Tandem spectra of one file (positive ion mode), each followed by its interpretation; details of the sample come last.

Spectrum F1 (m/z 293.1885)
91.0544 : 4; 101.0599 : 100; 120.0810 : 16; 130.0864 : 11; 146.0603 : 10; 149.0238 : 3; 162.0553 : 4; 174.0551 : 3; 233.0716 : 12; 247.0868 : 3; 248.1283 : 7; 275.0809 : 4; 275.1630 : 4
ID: Fragments with one fitting formula: 101.0599 C5H9O2+. It comes off at 193 s.

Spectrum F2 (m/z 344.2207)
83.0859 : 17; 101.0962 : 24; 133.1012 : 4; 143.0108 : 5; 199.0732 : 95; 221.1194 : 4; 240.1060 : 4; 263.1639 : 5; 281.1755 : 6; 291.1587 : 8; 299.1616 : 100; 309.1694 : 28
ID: Precursor loses C2H7N to 299.1616. Fragments with one fitting formula: 83.0859 C6H11+. It comes off at 194 s.

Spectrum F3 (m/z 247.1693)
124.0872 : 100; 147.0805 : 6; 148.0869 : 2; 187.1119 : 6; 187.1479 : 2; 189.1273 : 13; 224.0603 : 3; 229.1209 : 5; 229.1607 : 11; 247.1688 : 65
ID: Fragments: 189.1273 C13H17O+, 187.1119 C13H15O+. Best ion formula, uncertain: C16H23O2+. It comes off at 195 s.

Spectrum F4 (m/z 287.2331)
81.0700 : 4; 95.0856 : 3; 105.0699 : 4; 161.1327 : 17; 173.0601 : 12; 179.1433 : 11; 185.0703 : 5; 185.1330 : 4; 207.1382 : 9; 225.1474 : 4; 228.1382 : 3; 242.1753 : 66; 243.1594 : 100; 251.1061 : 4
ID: Precursor loses C2H7N to 242.1753. Composition C15H31N2O3+; not identified further. A better scan would help confirm this. Some main peaks are unassigned, so the spectrum may be mixed. It comes off at 198 s.

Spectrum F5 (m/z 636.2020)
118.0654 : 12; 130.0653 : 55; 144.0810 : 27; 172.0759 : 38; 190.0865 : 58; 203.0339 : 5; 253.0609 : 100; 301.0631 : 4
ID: Fragments with one fitting formula: 144.0810 C10H10N+, 130.0653 C9H8N+, 118.0654 C8H8N+. Ranked ion formulas (unconfirmed): C21H39N3O17P+ (score 0.08, explains 96%). It comes off at 201 s.

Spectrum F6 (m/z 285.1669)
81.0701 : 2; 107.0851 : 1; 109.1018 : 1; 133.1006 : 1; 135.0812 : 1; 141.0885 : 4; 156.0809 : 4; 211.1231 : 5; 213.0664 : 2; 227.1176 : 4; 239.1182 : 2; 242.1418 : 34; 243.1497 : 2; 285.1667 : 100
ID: Fragments with one fitting formula: 81.0701 C6H9+. It comes off at 201 s.

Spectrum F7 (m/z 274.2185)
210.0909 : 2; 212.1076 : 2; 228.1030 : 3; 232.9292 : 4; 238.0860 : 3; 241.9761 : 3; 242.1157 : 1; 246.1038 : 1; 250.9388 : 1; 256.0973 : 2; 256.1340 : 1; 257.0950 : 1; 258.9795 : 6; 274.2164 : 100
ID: Not annotated. It comes off at 201 s.

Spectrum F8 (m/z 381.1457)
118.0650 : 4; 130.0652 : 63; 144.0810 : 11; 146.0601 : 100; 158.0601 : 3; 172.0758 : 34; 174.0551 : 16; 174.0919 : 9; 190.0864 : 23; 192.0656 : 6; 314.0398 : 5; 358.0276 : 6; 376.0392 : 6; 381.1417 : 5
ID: Fragments with one fitting formula: 144.0810 C10H10N+, 130.0652 C9H8N+. Ranked ion formulas (unconfirmed): C21H21N2O5+ (score 0.26, explains 80%). It comes off at 204 s.

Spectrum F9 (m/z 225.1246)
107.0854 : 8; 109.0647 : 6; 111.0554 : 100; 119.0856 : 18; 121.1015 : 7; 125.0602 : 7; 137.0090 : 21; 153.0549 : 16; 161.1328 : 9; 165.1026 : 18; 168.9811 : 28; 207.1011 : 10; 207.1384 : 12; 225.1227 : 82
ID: Precursor loses C2H4O2 to 165.1026. Fragments with one fitting formula: 165.1026 C9H13N2O+, 119.0856 C9H11+, 111.0554 C5H7N2O+. It comes off at 205 s.

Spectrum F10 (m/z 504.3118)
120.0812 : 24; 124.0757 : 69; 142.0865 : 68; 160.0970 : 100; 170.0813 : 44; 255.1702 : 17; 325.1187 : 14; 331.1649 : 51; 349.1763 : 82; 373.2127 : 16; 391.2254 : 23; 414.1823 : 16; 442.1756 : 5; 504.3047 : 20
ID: Fragments with one fitting formula: 142.0865 C7H12NO2+, 120.0812 C8H10N+. It comes off at 206 s.

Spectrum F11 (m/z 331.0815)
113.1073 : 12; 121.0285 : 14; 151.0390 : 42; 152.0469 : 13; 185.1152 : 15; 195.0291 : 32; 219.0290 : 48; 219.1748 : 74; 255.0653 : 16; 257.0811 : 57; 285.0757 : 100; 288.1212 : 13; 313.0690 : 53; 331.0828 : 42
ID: Precursor loses CH2O2 to 285.0757, C2H2O3 to 257.0811. Best ion formula, uncertain: C17H15O7+. Estimated probability 0.70. It comes off at 209 s.

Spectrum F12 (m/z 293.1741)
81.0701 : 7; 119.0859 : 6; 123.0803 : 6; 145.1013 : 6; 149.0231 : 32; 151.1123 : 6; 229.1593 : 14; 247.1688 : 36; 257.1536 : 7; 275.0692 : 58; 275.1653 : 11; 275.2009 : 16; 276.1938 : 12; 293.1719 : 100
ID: Precursor loses 2 H2O to 257.1536, CH2O2 to 247.1688. Fragments with one fitting formula: 151.1123 C10H15O+, 145.1013 C11H13+, 81.0701 C6H9+. It comes off at 210 s.

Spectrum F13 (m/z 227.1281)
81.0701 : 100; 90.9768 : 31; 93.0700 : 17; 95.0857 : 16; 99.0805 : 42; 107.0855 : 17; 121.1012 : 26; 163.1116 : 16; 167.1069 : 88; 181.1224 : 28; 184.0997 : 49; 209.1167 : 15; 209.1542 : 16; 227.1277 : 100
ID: Precursor loses CH2O2 to 181.1224, C2H4O2 to 167.1069, C5H8O4 to 95.0857, C6H10O4 to 81.0701. Assigned ions: 167.1069 C10H15O2+, 99.0805 C6H11O+, 81.0701 C6H9+. C12H19O4+; most likely C12H18O4 as [M+H]+. No structure assigned. Estimated probability 0.84. It comes off at 211 s.

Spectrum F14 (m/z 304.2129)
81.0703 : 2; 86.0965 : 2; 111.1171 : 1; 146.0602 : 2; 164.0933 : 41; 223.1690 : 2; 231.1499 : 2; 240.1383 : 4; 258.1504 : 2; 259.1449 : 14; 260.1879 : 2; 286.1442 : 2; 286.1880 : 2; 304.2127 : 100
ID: Best ion formula, uncertain: C15H30NO5+. This spectrum alone may not be enough to confirm it. It comes off at 212 s.

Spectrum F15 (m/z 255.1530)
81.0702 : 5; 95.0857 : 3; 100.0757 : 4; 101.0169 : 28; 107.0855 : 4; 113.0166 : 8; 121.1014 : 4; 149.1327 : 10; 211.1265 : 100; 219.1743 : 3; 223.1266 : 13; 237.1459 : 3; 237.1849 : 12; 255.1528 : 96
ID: Precursor loses CH4O to 223.1266. Ranked ion formulas (unconfirmed): C13H23N2OS+ (score 0.88, explains 86%). The first would be C13H22N2OS as [M+H]+. If C13H23N2OS+: peaks explained: 223.1266 C12H19N2S+, 211.1265 C11H19N2S+, 101.0169 C3H5N2S+. It comes off at 216 s.

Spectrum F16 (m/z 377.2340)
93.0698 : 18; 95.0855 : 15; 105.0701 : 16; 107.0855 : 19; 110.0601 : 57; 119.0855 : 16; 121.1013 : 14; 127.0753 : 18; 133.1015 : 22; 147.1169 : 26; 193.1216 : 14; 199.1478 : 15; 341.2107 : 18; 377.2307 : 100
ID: Fragment formulas: 147.1169 C11H15+, 133.1015 C10H13+, 127.0753 C7H11O2+, 107.0855 C8H11+. Best ion formula, uncertain: C22H33O5+. Estimated probability 0.52. It comes off at 217 s.

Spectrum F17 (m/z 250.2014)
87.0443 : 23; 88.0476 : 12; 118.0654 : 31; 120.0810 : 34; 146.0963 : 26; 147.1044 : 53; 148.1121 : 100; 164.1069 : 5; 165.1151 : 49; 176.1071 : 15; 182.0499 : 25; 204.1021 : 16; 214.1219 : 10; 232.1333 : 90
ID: No annotation. It comes off at 218 s.

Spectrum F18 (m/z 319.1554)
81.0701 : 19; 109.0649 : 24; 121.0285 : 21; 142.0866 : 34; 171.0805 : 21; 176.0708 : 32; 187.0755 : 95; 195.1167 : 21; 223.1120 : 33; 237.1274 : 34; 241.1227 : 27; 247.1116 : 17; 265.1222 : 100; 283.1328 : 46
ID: Fragments: 283.1328 C18H19O3+, 265.1222 C18H17O2+, 241.1227 C16H17O2+, 237.1274 C17H17O+, 223.1120 C16H15O+, 187.0755 C12H11O2+. Best ion formula, uncertain: C18H23O5+. Estimated probability 0.67. It comes off at 218 s.

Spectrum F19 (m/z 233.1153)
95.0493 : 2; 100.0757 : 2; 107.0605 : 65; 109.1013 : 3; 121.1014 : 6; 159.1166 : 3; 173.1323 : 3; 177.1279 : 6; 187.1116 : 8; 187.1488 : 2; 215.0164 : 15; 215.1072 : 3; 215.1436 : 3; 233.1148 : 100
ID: Best ion formula, uncertain: C10H13N6O+. Possibly formed in the source. Estimated probability 0.82. It comes off at 219 s.

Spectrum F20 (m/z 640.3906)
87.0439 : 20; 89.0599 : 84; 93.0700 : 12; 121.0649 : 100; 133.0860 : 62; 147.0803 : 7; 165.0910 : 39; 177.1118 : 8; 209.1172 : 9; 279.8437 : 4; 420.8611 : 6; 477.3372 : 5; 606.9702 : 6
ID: Assigned ions: 133.0860 C6H13O3+, 121.0649 C8H9O+, 89.0599 C4H9O2+. Likely OCCOCCOCCOCCOCCOCCOCCOCCOCCOCCOCCOCCOc1ccccc1 (C30H54O13, [M+NH4]+). Likely class: Phenol ethers. Estimated probability 0.74. It comes off at 219 s.
Possible structures for C30H54O13 [M+NH4]+ (probability): 74% OCCOCCOCCOCCOCCOCCOCCOCCOCCOCCOCCOCCOc1ccccc1; 26% other

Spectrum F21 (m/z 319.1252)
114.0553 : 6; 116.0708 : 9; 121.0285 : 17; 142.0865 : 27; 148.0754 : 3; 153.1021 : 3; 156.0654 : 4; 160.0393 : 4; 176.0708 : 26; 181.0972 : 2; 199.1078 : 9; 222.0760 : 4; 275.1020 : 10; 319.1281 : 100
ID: Fragments with one fitting formula: 142.0865 C7H12NO2+, 116.0708 C5H10NO2+, 114.0553 C5H8NO2+. It comes off at 220 s.

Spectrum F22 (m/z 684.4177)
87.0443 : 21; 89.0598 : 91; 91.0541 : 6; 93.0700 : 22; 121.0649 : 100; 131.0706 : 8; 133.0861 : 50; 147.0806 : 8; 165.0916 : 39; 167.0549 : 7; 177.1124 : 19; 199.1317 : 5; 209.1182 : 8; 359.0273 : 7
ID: Peaks explained: 165.0916 C10H13O2+, 133.0861 C6H13O3+, 121.0649 C8H9O+, 93.0700 C7H9+, 89.0598 C4H9O2+, 87.0443 C4H7O2+. Tentatively OCCOCCOCCOCCOCCOCCOCCOCCOCCOCCOCCOCCOCCOc1ccccc1 (C32H58O14, [M+NH4]+). Likely class: Phenol ethers. Estimated probability 0.60. It comes off at 221 s.
Possible structures for C32H58O14 [M+NH4]+ (probability): 60% OCCOCCOCCOCCOCCOCCOCCOCCOCCOCCOCCOCCOCCOc1ccccc1; 40% other

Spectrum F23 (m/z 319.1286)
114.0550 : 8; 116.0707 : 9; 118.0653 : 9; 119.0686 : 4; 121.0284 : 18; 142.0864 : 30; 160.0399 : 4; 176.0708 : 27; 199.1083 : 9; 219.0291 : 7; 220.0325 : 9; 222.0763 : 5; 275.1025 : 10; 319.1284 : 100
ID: Main product ions: 275.1025 C14H15N2O4+, 176.0708 C10H10NO2+, 142.0864 C7H12NO2+, 121.0284 C7H5O2+, 118.0653 C8H8N+, 116.0707 C5H10NO2+. C16H19N2O5+; most likely C16H18N2O5 as [M+H]+. No structure assigned. Estimated probability 0.83. It comes off at 221 s.
Possible structures for C16H18N2O5 [M+H]+ (probability): 16% CC1OC(c2ccccc2O)=NC1C(=O)N1CCCC1C(=O)O (in silico); 84% other

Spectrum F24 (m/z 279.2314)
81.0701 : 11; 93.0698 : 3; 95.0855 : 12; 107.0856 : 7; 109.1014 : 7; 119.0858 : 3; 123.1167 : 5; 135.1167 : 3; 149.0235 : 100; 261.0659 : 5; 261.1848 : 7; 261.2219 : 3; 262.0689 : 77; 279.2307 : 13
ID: Assigned ions: 95.0855 C7H11+, 81.0701 C6H9+. Best ion formula, uncertain: C18H31O2+. Some main peaks are unassigned, so the spectrum may be mixed. It comes off at 222 s.

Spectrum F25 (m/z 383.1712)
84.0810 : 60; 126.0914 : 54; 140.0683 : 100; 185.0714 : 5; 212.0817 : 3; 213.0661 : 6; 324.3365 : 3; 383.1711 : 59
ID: Peaks explained: 213.0661 C12H9N2O2+, 126.0914 C7H12NO+, 84.0810 C5H10N+. C20H23N4O4+; most likely C20H22N4O4 as [M+H]+. No structure assigned. Estimated probability 0.96. It comes off at 222 s.

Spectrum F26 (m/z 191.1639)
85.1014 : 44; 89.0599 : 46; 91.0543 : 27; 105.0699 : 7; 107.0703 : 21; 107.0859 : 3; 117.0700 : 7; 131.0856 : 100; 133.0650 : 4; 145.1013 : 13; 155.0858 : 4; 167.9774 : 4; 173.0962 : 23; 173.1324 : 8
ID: Peaks explained: 107.0703 C4H11O3+, 89.0599 C4H9O2+, 85.1014 C6H13+. C10H23O3+; most likely C10H22O3 as [M+H]+. No structure assigned. It comes off at 223 s.

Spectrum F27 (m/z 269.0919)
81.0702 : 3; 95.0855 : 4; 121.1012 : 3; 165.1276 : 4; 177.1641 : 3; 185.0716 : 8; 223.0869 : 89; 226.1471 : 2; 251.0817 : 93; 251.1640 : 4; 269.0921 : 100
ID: Precursor loses H2O to 251.0817, CH2O2 to 223.0869. Peaks explained: 251.0817 C15H11N2O2+, 223.0869 C14H11N2O+, 185.0716 C11H9N2O+. Tentatively 4-oxo-4-(9H-pyrido[3,4-b]indol-1-yl)butanoic acid, O=C(O)CCC(=O)c1nccc2c1[nH]c1ccccc12 (C15H12N2O3, [M+H]+). Estimated probability 0.53. It comes off at 223 s.
Possible structures for C15H12N2O3 [M+H]+ (probability): 53% 4-oxo-4-(9H-pyrido[3,4-b]indol-1-yl)butanoic acid, O=C(O)CCC(=O)c1nccc2c1[nH]c1ccccc12; 47% other

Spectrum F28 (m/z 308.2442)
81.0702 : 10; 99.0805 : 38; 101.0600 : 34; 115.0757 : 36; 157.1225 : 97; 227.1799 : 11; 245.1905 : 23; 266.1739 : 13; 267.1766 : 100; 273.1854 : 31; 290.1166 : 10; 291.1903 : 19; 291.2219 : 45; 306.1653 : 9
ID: Fragments with one fitting formula: 101.0600 C5H9O2+, 81.0702 C6H9+. It comes off at 224 s.

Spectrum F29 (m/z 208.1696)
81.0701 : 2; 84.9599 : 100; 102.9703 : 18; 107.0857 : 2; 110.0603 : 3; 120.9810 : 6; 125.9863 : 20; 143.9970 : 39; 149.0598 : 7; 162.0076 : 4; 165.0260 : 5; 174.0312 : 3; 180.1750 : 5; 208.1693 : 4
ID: Composition C13H22NO+; not identified further. This ion alone may not settle the call. Some main peaks are unassigned, so the spectrum may be mixed. It comes off at 225 s.

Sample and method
Organism: Amycolatopsis
MS platform: Q-Exactive
Preparation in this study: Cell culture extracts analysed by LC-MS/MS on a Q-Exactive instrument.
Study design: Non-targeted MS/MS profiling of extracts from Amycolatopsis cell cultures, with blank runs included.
Material: cell culture extract
Method: Q-Exactive LC-MS/MS
Data set: Amycolatopsis Extracts
Keywords: Amycolatopsis, LC-MS/MS, extracts
